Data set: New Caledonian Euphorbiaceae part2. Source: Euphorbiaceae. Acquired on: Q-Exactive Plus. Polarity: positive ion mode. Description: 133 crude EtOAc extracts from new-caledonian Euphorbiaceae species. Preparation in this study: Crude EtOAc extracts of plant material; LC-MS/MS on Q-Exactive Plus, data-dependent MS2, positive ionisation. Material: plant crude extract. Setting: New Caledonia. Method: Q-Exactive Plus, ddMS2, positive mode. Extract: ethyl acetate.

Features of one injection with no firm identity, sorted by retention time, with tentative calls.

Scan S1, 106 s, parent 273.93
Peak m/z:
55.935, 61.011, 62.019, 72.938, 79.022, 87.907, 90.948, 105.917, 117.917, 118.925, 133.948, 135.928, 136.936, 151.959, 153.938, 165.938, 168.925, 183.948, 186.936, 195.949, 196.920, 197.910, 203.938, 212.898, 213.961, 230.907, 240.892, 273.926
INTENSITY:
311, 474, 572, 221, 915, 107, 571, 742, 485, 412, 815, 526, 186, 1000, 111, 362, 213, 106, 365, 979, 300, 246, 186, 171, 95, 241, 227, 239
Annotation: Likely inorganic or metal-containing ion.

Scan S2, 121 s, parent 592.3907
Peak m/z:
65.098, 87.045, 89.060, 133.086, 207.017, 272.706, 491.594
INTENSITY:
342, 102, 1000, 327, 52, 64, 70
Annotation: Fragments with one fitting formula: 133.086 C6H13O3+, 89.060 C4H9O2+, 87.045 C4H7O2+. Often a marker: 133.086 (polyethylene glycol unit), 89.060 (polyethylene glycol unit); isomers are possible.

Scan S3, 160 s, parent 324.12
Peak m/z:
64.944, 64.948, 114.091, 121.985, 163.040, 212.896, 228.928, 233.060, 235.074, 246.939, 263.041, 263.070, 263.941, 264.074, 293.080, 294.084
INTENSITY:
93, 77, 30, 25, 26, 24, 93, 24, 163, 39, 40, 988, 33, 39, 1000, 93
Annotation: Likely metal adduct ion.

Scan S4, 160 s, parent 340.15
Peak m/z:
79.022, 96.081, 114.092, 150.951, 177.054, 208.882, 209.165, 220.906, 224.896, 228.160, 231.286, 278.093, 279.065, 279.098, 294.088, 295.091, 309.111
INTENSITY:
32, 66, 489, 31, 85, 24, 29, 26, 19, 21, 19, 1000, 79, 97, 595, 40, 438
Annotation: Fragments with one fitting formula: 114.092 C6H12NO+, 96.081 C6H10N+.

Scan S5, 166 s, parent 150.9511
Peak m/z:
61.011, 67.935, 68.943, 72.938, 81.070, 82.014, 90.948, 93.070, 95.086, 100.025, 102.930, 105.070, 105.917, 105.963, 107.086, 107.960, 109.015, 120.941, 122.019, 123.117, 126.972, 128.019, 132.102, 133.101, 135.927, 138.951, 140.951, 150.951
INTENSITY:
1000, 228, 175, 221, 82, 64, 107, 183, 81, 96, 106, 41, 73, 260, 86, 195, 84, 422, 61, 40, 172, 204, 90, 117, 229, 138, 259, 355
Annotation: Unknown.

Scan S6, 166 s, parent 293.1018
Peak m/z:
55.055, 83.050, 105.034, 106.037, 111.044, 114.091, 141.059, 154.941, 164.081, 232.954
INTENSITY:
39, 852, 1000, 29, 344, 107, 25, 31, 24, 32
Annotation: Fragments with one fitting formula: 114.091 C6H12NO+, 111.044 C6H7O2+, 83.050 C5H7O+.

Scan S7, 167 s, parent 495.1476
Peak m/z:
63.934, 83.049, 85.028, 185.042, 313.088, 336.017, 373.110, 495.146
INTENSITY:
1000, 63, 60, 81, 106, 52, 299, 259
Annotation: Fragments with one fitting formula: 85.028 C4H5O2+, 83.049 C5H7O+.

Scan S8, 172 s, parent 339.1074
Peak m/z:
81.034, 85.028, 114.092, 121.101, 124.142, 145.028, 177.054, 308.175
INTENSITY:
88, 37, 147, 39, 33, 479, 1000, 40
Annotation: Fragments with one fitting formula: 114.092 C6H12NO+, 81.034 C5H5O+.

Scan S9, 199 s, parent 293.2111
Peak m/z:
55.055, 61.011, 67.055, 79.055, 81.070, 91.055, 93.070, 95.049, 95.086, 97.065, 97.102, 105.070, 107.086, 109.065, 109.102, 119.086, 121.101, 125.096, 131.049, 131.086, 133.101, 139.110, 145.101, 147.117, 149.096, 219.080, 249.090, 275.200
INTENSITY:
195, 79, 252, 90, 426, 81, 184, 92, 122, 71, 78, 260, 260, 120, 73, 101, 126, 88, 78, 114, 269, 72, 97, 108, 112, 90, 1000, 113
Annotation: Fragments with one fitting formula: 147.117 C11H15+, 145.101 C11H13+, 133.101 C10H13+, 131.086 C10H11+, 125.096 C8H13O+, 119.086 C9H11+, 109.102 C8H13+, 109.065 C7H9O+, 107.086 C8H11+, 105.070 C8H9+, 97.102 C7H13+, 97.065 C6H9O+, 95.086 C7H11+, 95.049 C6H7O+, 93.070 C7H9+, 91.055 C7H7+, 81.070 C6H9+, 79.055 C6H7+, 67.055 C5H7+.

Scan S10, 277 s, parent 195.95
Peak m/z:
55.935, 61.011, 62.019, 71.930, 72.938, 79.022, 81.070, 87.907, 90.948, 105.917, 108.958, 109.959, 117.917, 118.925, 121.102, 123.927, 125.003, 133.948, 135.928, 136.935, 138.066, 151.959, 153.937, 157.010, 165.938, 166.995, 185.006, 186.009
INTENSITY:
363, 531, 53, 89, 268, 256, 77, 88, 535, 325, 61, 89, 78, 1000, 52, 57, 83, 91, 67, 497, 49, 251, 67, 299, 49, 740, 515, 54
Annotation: Likely inorganic or metal-containing ion.

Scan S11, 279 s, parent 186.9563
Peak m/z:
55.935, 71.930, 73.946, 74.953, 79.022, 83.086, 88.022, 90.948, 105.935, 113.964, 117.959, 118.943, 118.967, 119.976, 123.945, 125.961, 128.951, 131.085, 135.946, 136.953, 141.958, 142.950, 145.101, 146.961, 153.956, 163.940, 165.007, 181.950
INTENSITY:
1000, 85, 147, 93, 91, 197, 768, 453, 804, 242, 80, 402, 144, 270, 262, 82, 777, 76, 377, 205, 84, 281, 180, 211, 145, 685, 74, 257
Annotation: Likely inorganic or metal-containing ion.

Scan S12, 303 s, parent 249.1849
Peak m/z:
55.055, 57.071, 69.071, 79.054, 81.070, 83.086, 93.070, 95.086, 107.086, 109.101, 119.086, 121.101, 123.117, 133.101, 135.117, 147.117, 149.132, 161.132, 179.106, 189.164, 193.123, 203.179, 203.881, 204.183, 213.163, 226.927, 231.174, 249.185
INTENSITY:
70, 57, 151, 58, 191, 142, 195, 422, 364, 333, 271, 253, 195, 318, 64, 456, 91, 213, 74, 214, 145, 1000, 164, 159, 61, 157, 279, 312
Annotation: Fragments with one fitting formula: 135.117 C10H15+, 133.101 C10H13+, 123.117 C9H15+, 119.086 C9H11+, 109.101 C8H13+, 107.086 C8H11+, 95.086 C7H11+, 93.070 C7H9+, 83.086 C6H11+, 81.070 C6H9+, 79.054 C6H7+.

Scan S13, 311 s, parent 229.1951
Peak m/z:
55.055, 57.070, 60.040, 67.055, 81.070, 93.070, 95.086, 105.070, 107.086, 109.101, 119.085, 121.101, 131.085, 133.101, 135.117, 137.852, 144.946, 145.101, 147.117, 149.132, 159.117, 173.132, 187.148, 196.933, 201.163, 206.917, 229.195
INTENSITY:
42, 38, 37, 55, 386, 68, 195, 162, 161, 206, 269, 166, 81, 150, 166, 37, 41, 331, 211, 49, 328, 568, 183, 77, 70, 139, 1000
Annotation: Fragments with one fitting formula: 173.132 C13H17+, 159.117 C12H15+, 145.101 C11H13+, 135.117 C10H15+, 133.101 C10H13+, 109.101 C8H13+, 107.086 C8H11+, 105.070 C8H9+, 95.086 C7H11+, 93.070 C7H9+, 81.070 C6H9+, 67.055 C5H7+, 55.055 C4H7+.

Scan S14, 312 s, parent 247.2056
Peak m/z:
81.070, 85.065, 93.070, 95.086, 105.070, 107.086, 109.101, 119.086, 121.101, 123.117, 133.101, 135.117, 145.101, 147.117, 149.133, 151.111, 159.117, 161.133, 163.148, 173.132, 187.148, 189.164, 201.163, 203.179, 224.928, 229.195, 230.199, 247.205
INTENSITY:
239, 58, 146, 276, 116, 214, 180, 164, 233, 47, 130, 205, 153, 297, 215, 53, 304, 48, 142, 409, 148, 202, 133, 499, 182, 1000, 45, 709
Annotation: Fragments with one fitting formula: 173.132 C13H17+, 163.148 C12H19+, 159.117 C12H15+, 149.133 C11H17+, 147.117 C11H15+, 145.101 C11H13+, 135.117 C10H15+, 133.101 C10H13+, 119.086 C9H11+, 109.101 C8H13+, 107.086 C8H11+, 105.070 C8H9+, 95.086 C7H11+, 93.070 C7H9+, 85.065 C5H9O+, 81.070 C6H9+.

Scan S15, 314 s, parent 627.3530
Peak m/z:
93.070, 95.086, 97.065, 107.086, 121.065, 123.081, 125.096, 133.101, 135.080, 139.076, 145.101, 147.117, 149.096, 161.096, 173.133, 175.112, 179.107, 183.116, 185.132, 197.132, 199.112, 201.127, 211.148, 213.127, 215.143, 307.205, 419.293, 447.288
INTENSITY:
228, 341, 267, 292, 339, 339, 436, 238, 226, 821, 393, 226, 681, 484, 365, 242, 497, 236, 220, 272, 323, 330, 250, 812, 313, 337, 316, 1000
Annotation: Fragments with one fitting formula: 173.133 C13H17+, 161.096 C11H13O+, 149.096 C10H13O+, 145.101 C11H13+, 139.076 C8H11O2+, 135.080 C9H11O+, 133.101 C10H13+, 125.096 C8H13O+, 123.081 C8H11O+, 121.065 C8H9O+, 107.086 C8H11+, 97.065 C6H9O+, 95.086 C7H11+, 93.070 C7H9+.

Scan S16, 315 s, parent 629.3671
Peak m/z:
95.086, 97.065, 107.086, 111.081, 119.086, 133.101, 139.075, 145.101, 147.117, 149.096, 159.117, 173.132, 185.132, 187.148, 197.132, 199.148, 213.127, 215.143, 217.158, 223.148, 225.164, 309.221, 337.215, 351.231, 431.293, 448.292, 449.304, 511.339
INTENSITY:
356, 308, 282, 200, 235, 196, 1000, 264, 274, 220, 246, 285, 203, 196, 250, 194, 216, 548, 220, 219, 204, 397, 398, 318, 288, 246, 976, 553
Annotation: Fragments with one fitting formula: 173.132 C13H17+, 159.117 C12H15+, 149.096 C10H13O+, 147.117 C11H15+, 133.101 C10H13+, 119.086 C9H11+, 111.081 C7H11O+, 107.086 C8H11+, 97.065 C6H9O+, 95.086 C7H11+.

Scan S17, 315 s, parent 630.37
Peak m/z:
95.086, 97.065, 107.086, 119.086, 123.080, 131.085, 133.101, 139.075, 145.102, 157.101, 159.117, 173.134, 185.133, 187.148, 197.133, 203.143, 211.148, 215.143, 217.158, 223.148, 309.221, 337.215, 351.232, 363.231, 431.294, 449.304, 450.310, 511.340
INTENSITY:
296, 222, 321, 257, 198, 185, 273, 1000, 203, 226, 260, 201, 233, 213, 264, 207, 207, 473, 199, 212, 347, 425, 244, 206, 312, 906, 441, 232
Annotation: Fragments with one fitting formula: 159.117 C12H15+, 157.101 C12H13+, 145.102 C11H13+, 133.101 C10H13+, 131.085 C10H11+, 123.080 C8H11O+, 119.086 C9H11+, 107.086 C8H11+, 97.065 C6H9O+, 95.086 C7H11+.

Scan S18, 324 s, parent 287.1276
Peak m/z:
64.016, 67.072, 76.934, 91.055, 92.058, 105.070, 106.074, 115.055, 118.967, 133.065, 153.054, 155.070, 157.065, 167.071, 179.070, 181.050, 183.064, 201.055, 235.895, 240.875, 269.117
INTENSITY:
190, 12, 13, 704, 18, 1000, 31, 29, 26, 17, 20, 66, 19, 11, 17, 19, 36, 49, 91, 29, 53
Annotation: Fragments with one fitting formula: 155.070 C8H11O3+, 105.070 C8H9+, 91.055 C7H7+. Often a marker: 91.055 (benzyl or tropylium); isomers are possible.

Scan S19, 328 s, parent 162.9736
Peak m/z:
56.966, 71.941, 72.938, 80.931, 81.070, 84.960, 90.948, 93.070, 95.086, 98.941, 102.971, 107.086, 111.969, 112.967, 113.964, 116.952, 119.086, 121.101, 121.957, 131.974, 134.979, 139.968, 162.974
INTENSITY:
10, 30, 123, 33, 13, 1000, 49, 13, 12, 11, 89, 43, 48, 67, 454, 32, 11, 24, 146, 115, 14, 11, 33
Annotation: Likely inorganic or metal-containing ion.
